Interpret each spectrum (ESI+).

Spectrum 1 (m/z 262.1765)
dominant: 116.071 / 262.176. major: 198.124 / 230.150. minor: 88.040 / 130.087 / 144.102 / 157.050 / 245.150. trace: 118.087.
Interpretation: Small ions: 144.102 C7H14NO2+, 130.087 C6H12NO2+, 116.071 C5H10NO2+. Formula: undetermined. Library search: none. RT 319 s.

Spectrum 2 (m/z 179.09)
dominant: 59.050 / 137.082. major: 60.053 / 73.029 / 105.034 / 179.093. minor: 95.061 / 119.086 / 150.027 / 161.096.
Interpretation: Small ions: 137.082 C6H9N4+, 119.086 C9H11+, 95.061 C5H7N2+. Formula: undetermined. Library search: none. RT 359 s.

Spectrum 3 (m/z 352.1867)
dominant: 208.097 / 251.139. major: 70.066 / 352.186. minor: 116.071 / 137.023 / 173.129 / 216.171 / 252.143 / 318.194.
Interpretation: Small ions: 173.129 C8H17N2O2+, 116.071 C5H10NO2+. Formula: undetermined. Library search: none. RT 232 s.

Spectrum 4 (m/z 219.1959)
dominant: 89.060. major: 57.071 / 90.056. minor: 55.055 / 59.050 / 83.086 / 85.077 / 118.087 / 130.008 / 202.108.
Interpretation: Small ions: 89.060 C4H9O2+. Formula: undetermined. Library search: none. RT 437 s.

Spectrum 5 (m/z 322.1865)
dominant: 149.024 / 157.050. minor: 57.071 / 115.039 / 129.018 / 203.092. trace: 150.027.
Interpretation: Small ions: 115.039 C5H7O3+. Formula: undetermined. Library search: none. RT 277 s.

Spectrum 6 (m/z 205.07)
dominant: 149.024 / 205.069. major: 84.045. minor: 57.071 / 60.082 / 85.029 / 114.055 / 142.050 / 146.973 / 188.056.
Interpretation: Small ions: 142.050 C6H8NO3+, 114.055 C5H8NO2+. Formula: undetermined. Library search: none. RT 228 s.

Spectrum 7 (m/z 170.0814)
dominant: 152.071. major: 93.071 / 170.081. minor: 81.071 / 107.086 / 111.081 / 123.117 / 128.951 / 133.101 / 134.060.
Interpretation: Small ions: 152.071 C8H10NO2+, 111.081 C7H11O+, 107.086 C8H11+, 93.071 C7H9+. Formula: undetermined. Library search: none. RT 245 s.

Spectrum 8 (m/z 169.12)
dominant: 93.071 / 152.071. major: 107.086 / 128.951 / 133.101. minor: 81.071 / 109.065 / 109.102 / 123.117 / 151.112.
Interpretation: Small ions: 109.065 C7H9O+, 93.071 C7H9+. Formula: undetermined. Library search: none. RT 242 s.

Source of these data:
Organism or sample type: Aspergillus terreus
Instrument: Q Exactive
Dataset: FAC-MS A terreus
